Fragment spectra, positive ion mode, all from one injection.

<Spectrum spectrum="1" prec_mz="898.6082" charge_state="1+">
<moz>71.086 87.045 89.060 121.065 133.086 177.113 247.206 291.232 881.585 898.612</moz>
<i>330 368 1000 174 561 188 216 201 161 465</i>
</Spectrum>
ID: Tentatively CCCCCCCCCc1ccc(OCCOCCOCCOCCOCCOCCOCCOCCOCCOCCOCCOCCOCCOCCOCCO)cc1 or a related isomer (C45H84O16, [M+NH4]+). Elutes at 1.3 min.
Ranked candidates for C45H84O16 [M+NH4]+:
  CCCCCCCCCc1ccc(OCCOCCOCCOCCOCCOCCOCCOCCOCCOCCOCCOCCOCCOCCOCCO)cc1, p=39%
  CCC(C)CCC(CC)c1ccc(OCCOCCOCCOCCOCCOCCOCCOCCOCCOCCOCCOCCOCCOCCOCCO)cc1, p=4%
  other, p=57%
Peak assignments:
  898.612 = precursor
  881.585 = C45H85O16+
  291.232 = C19H31O2+
  177.113 = C8H17O4+
  133.086 = C6H13O3+
  121.065 = C8H9O+
  89.060 = C4H9O2+
  87.045 = C4H7O2+
  71.086 = C5H11+

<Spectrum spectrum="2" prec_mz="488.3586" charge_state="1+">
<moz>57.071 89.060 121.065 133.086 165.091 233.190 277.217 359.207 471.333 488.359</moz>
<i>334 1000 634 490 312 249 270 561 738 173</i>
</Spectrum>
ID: Likely CC(C)(C)CC(C)(C)c1ccc(OCCOCCOCCOCCOCCOCCO)cc1 (C26H46O7, [M+NH4]+). Elutes at 1.3 min.
Ranked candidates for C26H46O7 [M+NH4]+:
  CC(C)(C)CC(C)(C)c1ccc(OCCOCCOCCOCCOCCOCCO)cc1, p=78%
  other, p=22%
Peak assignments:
  488.359 = precursor
  471.333 = C26H47O7+
  233.190 = C16H25O+ (piece *CCOc1ccc(C(C)(C)CC(C)(C)C)cc1)
  165.091 = C10H13O2+
  121.065 = C8H9O+
  57.071 = C4H9+ (piece *C(C)(C)C)

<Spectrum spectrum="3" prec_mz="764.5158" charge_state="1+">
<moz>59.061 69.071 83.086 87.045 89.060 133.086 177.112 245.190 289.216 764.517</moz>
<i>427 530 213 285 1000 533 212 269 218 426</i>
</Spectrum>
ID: By mass alone: 133.086 C6H13O3+, 89.060 C4H9O2+, 87.045 C4H7O2+, 83.086 C6H11+, 69.071 C5H9+, 59.061 C2H7N2+. Often a marker: 133.086 (polyethylene glycol unit), 89.060 (polyethylene glycol unit); isomers are possible. Elutes at 1.3 min.

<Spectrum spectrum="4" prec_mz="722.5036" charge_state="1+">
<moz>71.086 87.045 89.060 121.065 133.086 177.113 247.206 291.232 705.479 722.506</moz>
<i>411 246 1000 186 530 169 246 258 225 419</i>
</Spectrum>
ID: Tentatively CCCCCCCCCc1ccc(OCCOCCOCCOCCOCCOCCOCCOCCOCCOCCOCCO)cc1 or a related isomer (C37H68O12, [M+NH4]+). Elutes at 1.3 min.
Ranked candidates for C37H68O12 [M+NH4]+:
  CCCCCCCCCc1ccc(OCCOCCOCCOCCOCCOCCOCCOCCOCCOCCOCCO)cc1, p=37%
  CCCCCCC(C)(C)c1ccc(OCCOCCOCCOCCOCCOCCOCCOCCOCCOCCOCCO)cc1, p=11%
  CCC(C)CCC(CC)c1ccc(OCCOCCOCCOCCOCCOCCOCCOCCOCCOCCOCCO)cc1, p=6%
  other, p=46%
Peak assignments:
  722.506 = precursor
  291.232 = C19H31O2+
  247.206 = C17H27O+
  177.113 = C8H17O4+
  133.086 = C6H13O3+
  121.065 = C8H9O+
  89.060 = C4H9O2+
  87.045 = C4H7O2+
  71.086 = C5H11+

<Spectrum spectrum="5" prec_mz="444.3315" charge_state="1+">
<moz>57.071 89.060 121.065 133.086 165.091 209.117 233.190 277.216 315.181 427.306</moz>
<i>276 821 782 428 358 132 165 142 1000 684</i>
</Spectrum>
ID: Likely CC(C)(C)CC(C)(C)c1ccc(OCCOCCOCCOCCOCCO)cc1 (C24H42O6, [M+NH4]+). Elutes at 1.3 min.
Ranked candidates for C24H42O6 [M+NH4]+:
  CC(C)(C)CC(C)(C)c1ccc(OCCOCCOCCOCCOCCO)cc1, p=77%
  other, p=23%
Peak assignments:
  427.306 = C24H43O6+
  315.181 = C16H27O6+ (piece *c1ccc(OCCOCCOCCOCCOCCO)cc1)
  233.190 = C16H25O+ (piece *CCOc1ccc(C(C)(C)CC(C)(C)C)cc1)
  209.117 = C12H17O3+
  165.091 = C10H13O2+
  121.065 = C8H9O+
  57.071 = C4H9+ (piece *C(C)(C)C)

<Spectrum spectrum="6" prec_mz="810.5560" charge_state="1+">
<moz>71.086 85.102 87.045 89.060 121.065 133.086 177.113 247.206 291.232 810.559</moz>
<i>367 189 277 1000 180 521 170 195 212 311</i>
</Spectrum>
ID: Tentatively CCCCCCCCCc1ccc(OCCOCCOCCOCCOCCOCCOCCOCCOCCOCCOCCOCCOCCO)cc1 or a related isomer (C41H76O14, [M+NH4]+). Elutes at 1.3 min.
Ranked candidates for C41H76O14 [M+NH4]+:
  CCCCCCCCCc1ccc(OCCOCCOCCOCCOCCOCCOCCOCCOCCOCCOCCOCCOCCO)cc1, p=23%
  CCCCCCC(C)(C)c1ccc(OCCOCCOCCOCCOCCOCCOCCOCCOCCOCCOCCOCCOCCO)cc1, p=5%
  CCC(C)CCC(CC)c1ccc(OCCOCCOCCOCCOCCOCCOCCOCCOCCOCCOCCOCCOCCO)cc1, p=5%
  CCCCCC(C)(CC)c1ccc(OCCOCCOCCOCCOCCOCCOCCOCCOCCOCCOCCOCCOCCO)cc1, p=3%
  other, p=64%
Peak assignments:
  810.559 = precursor
  247.206 = C17H27O+
  177.113 = C8H17O4+
  133.086 = C6H13O3+
  121.065 = C8H9O+
  89.060 = C4H9O2+
  87.045 = C4H7O2+
  85.102 = C6H13+
  71.086 = C5H11+

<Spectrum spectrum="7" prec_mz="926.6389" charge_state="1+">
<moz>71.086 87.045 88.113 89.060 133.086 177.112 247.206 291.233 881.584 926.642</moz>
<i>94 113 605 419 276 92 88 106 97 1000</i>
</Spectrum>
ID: Mass differences fit C2H7N to 881.584. By mass alone: 133.086 C6H13O3+, 89.060 C4H9O2+, 88.113 C5H14N+, 87.045 C4H7O2+, 71.086 C5H11+. Often a marker: 133.086 (polyethylene glycol unit), 89.060 (polyethylene glycol unit); isomers are possible. Elutes at 1.3 min.

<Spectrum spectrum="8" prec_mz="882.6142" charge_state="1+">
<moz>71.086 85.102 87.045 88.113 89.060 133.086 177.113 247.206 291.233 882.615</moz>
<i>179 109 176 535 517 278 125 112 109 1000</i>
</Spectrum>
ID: By mass alone: 133.086 C6H13O3+, 89.060 C4H9O2+, 88.113 C5H14N+, 87.045 C4H7O2+, 85.102 C6H13+, 71.086 C5H11+. Often a marker: 133.086 (polyethylene glycol unit), 89.060 (polyethylene glycol unit); isomers are possible. Elutes at 1.3 min.

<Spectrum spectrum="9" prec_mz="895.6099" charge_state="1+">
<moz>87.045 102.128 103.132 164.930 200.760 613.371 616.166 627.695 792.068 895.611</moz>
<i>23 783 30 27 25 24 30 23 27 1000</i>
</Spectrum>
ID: Tentative composition C45H87N2O15+. Another ion of the same compound would help confirm this. Elutes at 1.3 min.
Peak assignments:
  895.611 = precursor
  102.128 = C6H16N+

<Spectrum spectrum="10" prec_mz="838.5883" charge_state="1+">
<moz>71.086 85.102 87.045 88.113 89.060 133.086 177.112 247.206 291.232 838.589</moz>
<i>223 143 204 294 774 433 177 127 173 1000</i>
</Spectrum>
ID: By mass alone: 133.086 C6H13O3+, 89.060 C4H9O2+, 88.113 C5H14N+, 87.045 C4H7O2+, 85.102 C6H13+, 71.086 C5H11+. Often a marker: 133.086 (polyethylene glycol unit), 89.060 (polyethylene glycol unit); isomers are possible. Elutes at 1.3 min.

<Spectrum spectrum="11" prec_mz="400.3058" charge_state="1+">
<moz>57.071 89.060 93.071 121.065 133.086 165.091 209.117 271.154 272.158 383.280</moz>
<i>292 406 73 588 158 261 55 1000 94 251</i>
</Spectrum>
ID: Composition C22H42NO5+; not identified further. Elutes at 1.3 min.
Peak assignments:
  383.280 = C22H39O5+
  165.091 = C10H13O2+
  121.065 = C8H9O+
  93.071 = C7H9+
  57.071 = C4H9+

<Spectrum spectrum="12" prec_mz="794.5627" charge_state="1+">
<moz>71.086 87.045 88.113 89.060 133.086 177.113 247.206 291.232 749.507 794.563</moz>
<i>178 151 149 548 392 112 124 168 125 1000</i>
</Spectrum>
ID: Mass differences fit C2H7N to 749.507. By mass alone: 133.086 C6H13O3+, 89.060 C4H9O2+, 88.113 C5H14N+, 87.045 C4H7O2+, 71.086 C5H11+. Often a marker: 133.086 (polyethylene glycol unit), 89.060 (polyethylene glycol unit); isomers are possible. Elutes at 1.3 min.

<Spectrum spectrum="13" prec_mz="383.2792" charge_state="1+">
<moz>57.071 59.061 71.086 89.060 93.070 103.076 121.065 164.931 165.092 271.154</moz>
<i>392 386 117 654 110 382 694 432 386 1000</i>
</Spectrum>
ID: Composition C22H39O5+; not identified further. Elutes at 1.4 min.
Peak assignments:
  165.092 = C10H13O2+
  121.065 = C8H9O+
  103.076 = C5H11O2+
  93.070 = C7H9+
  71.086 = C5H11+
  57.071 = C4H9+

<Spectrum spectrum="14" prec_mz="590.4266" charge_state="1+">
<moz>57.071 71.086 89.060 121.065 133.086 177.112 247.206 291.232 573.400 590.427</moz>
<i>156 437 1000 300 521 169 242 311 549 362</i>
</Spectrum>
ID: Tentatively CCCCCCCCCc1ccc(OCCOCCOCCOCCOCCOCCOCCOCCO)cc1 or a related isomer (C31H56O9, [M+NH4]+). Likely class: Phenol ethers. Elutes at 1.4 min.
Ranked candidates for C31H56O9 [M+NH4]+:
  CCCCCCCCCc1ccc(OCCOCCOCCOCCOCCOCCOCCOCCO)cc1, p=42%
  CCCCCCC(C)(C)c1ccc(OCCOCCOCCOCCOCCOCCOCCOCCO)cc1, p=7%
  CCC(C)CCC(CC)c1ccc(OCCOCCOCCOCCOCCOCCOCCOCCO)cc1, p=3%
  other, p=48%
Peak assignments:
  590.427 = precursor
  247.206 = C17H27O+
  121.065 = C8H9O+
  71.086 = C5H11+
  57.071 = C4H9+

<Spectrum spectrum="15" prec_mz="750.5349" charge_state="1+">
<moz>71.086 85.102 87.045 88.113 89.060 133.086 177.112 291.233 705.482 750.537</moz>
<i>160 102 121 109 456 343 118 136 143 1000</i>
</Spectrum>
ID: Tentative composition C39H76NO12+. Elutes at 1.4 min.
Peak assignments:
  750.537 = precursor
  705.482 = C37H69O12+
  291.233 = C19H31O2+
  177.112 = C8H17O4+
  133.086 = C6H13O3+
  89.060 = C4H9O2+
  87.045 = C4H7O2+
  85.102 = C6H13+
  71.086 = C5H11+

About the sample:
Sample origin: Homo sapiens
Study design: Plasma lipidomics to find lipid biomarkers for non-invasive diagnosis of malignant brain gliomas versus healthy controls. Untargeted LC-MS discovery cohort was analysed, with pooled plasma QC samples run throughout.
Method: positive mode (ESI+)
Material: plasma
Extract: chloroform/methanol (2:1)
Title: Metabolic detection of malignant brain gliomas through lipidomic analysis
